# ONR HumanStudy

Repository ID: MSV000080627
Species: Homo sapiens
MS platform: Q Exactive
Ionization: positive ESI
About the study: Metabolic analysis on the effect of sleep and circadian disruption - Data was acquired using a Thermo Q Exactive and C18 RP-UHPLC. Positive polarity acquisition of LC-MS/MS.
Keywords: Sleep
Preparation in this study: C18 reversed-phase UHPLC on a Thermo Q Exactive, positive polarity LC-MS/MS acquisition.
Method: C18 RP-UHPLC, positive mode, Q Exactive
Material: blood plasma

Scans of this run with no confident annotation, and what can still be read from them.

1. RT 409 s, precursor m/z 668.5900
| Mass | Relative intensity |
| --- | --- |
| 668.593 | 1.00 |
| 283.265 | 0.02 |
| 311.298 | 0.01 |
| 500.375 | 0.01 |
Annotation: The ion is C42H79NNaO3+. This ion alone may not settle the call.

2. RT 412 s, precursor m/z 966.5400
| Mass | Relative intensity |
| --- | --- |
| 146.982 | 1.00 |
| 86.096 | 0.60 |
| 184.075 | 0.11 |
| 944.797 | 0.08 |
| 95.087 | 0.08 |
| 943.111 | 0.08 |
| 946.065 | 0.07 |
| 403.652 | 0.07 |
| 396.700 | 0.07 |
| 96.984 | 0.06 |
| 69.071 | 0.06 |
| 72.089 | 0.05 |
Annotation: By mass alone: 95.087 C7H11+, 86.096 C5H12N+, 69.071 C5H9+.

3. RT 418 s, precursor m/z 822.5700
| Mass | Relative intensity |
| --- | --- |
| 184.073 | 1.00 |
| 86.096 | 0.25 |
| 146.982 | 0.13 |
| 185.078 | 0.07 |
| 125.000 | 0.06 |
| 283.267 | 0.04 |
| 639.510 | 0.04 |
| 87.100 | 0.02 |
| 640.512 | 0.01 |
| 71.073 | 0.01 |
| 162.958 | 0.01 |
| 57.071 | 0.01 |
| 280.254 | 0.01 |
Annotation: Likely formula C46H80NO9P ([M+H]+, ion C46H81NO9P+). Confidence 0.89.
Fragment ions: m/z 86.096 C5H12N+; m/z 125.000 C2H6O4P+; m/z 184.073 C5H15NO4P+

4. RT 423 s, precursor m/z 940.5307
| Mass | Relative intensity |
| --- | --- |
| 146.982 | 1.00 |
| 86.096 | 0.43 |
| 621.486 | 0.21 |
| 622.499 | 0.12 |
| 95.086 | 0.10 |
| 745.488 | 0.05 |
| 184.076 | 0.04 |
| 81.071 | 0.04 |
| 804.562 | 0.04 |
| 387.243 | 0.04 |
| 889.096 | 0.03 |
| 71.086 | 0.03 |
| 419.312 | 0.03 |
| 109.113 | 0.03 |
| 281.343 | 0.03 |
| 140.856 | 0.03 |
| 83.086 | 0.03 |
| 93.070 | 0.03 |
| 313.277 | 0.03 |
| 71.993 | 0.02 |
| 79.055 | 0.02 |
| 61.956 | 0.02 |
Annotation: By mass alone: 95.086 C7H11+, 86.096 C5H12N+.

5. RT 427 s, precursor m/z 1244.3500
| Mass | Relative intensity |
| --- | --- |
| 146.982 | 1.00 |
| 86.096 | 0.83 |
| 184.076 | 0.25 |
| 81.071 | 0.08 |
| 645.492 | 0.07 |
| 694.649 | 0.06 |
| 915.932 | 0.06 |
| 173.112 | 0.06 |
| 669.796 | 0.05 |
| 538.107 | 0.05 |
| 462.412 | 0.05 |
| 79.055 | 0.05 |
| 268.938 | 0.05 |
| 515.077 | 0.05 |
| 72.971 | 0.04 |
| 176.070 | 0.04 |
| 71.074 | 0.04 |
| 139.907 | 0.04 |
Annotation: By mass alone: 86.096 C5H12N+, 81.071 C6H9+.

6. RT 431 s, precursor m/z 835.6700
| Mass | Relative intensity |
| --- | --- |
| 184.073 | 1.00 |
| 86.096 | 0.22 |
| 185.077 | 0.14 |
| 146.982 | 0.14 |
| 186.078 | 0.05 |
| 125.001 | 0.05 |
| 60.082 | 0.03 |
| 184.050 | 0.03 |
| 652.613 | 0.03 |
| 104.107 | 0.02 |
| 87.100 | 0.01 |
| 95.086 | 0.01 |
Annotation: Tentative composition C47H93N2NaO6P+. This scan alone may not settle the call. Confidence 0.71.
Fragment ions: m/z 86.096 C5H12N+; m/z 146.982 C2H5NaO4P+

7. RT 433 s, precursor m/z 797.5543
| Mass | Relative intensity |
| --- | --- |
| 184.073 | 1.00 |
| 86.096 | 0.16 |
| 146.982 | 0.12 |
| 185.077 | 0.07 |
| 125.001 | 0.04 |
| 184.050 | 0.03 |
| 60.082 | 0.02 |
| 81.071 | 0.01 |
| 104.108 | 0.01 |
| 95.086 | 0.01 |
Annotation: Tentative composition C45H79N2NaO6P+. This ion alone may not settle the call. Confidence 0.65.
Fragment ions: m/z 86.096 C5H12N+; m/z 146.982 C2H5NaO4P+

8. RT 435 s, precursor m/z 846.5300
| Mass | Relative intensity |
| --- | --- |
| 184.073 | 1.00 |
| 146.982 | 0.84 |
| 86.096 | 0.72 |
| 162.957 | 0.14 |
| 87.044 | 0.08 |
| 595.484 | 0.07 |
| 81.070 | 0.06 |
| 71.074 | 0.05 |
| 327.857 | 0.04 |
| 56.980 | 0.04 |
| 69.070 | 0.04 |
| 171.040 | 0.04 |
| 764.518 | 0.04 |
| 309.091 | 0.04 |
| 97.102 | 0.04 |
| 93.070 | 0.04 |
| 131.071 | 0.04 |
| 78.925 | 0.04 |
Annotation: By mass alone: 87.044 C4H7O2+, 86.096 C5H12N+, 81.070 C6H9+.

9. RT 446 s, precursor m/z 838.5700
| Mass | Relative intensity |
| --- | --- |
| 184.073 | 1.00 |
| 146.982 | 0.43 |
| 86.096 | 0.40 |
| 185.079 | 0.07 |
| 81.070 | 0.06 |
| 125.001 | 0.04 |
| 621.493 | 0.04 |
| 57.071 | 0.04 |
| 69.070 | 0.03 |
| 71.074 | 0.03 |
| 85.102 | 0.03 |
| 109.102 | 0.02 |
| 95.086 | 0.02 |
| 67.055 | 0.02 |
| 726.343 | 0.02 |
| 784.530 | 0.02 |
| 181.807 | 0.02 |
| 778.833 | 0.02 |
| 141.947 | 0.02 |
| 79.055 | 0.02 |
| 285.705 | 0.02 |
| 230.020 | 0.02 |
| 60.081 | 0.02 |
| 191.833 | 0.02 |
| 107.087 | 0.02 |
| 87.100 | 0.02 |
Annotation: Tentative composition C48H82NNaO7P+. This ion alone may not settle the call. Confidence 0.60.
Fragment ions: m/z 81.070 C6H9+; m/z 86.096 C5H12N+; m/z 146.982 C2H5NaO4P+

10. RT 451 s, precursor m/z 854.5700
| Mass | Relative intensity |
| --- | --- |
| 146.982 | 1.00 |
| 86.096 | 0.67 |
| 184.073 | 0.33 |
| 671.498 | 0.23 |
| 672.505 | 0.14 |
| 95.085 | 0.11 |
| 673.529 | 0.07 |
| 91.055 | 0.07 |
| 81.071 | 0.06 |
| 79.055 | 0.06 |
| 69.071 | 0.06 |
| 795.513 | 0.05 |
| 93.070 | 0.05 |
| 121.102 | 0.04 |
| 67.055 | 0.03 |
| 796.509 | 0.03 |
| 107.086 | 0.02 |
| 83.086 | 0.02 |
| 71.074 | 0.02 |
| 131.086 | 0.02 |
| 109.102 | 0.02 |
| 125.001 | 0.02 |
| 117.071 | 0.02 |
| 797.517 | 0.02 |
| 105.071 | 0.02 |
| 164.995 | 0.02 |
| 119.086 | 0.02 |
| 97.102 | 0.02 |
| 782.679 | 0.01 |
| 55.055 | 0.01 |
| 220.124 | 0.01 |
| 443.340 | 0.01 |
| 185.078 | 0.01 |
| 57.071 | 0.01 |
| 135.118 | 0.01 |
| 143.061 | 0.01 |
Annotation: A weak lead: PC 40:7, C48H82NO8P, [M+Na]+. Confidence 0.59.
Fragment ions: m/z 69.071 C5H9+; m/z 79.055 C6H7+; m/z 81.071 C6H9+; m/z 86.096 C5H12N+; m/z 91.055 C7H7+; m/z 93.070 C7H9+; m/z 95.085 C7H11+; m/z 121.102 C9H13+; m/z 146.982 C2H5NaO4P+

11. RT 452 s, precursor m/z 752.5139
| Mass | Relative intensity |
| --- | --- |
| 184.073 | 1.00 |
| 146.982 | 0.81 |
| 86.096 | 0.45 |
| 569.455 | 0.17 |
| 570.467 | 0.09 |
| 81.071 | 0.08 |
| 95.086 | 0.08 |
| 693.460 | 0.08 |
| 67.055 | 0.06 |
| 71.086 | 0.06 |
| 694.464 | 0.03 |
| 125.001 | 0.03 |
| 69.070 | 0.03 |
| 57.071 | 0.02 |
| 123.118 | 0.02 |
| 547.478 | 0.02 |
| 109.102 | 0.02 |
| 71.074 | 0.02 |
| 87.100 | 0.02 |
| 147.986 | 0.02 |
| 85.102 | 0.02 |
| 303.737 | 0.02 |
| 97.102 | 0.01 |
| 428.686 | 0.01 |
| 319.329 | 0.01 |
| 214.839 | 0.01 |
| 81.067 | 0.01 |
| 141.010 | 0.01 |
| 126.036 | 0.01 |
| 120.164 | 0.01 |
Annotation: Tentative composition C40H76NNaO8P+. Confidence 0.56.
Fragment ions: m/z 67.055 C5H7+; m/z 71.086 C5H11+; m/z 81.071 C6H9+; m/z 86.096 C5H12N+; m/z 95.086 C7H11+; m/z 146.982 C2H5NaO4P+

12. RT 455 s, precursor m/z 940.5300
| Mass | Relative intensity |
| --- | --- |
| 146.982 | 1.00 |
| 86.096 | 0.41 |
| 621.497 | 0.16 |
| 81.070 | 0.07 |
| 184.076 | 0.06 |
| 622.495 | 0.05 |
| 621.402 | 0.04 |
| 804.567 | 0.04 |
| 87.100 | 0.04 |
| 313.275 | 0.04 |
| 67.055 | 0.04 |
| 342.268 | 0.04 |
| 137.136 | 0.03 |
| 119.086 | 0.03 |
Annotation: By mass alone: 86.096 C5H12N+, 81.070 C6H9+.

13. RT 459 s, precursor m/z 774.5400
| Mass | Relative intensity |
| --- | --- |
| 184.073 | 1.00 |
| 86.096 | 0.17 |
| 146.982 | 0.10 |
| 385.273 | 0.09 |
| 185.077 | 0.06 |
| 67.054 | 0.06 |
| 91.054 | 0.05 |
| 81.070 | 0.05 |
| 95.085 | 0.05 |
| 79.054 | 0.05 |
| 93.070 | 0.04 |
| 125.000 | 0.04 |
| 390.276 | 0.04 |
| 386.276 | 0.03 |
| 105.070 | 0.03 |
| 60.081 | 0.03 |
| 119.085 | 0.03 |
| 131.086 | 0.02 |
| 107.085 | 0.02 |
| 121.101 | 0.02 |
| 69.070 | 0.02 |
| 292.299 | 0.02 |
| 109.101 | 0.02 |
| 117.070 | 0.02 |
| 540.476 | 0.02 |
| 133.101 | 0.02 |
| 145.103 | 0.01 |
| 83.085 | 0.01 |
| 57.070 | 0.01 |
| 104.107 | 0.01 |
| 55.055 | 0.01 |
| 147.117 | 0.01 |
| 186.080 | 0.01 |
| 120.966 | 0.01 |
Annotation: Tentative composition C43H78NNaO7P+. This ion alone may not settle the call. Confidence 0.76.
Fragment ions: m/z 67.054 C5H7+; m/z 79.054 C6H7+; m/z 81.070 C6H9+; m/z 86.096 C5H12N+; m/z 91.054 C7H7+; m/z 93.070 C7H9+; m/z 95.085 C7H11+; m/z 146.982 C2H5NaO4P+

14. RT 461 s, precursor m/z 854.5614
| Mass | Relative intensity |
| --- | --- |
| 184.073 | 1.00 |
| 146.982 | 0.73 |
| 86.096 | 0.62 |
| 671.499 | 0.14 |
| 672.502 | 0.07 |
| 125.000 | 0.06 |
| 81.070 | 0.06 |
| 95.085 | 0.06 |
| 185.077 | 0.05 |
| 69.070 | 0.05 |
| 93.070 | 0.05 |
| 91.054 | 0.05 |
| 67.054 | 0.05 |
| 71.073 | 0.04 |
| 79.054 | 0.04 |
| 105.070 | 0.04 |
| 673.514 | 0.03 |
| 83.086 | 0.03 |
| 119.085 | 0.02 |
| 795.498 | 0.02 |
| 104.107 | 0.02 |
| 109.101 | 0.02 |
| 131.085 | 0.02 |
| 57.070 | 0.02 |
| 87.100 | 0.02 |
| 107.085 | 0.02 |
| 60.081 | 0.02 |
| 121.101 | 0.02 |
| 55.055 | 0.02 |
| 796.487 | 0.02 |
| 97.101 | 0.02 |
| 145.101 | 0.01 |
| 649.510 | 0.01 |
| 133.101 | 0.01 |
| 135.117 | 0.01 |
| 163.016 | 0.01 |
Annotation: By mass alone: 95.085 C7H11+, 86.096 C5H12N+, 81.070 C6H9+.

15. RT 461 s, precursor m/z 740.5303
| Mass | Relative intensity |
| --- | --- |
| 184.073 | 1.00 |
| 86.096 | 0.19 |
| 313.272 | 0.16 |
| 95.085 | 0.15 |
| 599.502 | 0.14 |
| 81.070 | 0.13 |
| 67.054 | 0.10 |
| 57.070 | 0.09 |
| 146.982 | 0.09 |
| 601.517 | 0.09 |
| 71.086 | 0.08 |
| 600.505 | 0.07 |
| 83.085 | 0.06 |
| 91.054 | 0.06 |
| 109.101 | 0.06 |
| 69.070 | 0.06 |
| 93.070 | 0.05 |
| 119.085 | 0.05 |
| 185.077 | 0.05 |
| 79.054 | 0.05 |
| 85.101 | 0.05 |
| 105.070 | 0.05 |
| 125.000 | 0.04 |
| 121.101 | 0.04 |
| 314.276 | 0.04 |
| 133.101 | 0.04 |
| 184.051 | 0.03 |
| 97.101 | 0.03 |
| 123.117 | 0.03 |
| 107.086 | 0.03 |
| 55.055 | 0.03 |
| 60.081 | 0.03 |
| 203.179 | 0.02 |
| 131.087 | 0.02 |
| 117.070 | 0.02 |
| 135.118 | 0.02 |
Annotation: By mass alone: 119.085 C9H11+, 109.101 C8H13+, 95.085 C7H11+, 93.070 C7H9+, 91.054 C7H7+, 86.096 C5H12N+, 83.085 C6H11+, 81.070 C6H9+, 71.086 C5H11+, 69.070 C5H9+, 67.054 C5H7+, 57.070 C4H9+.

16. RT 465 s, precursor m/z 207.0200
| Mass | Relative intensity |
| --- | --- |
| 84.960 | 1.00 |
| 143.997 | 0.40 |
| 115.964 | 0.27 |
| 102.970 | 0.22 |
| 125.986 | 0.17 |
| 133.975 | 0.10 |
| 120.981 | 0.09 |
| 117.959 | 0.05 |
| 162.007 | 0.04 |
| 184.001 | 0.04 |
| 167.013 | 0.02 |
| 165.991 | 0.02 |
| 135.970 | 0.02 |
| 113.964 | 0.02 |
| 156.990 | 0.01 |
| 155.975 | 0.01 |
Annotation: Reads as inorganic or metal-containing ion. Confidence 0.80.
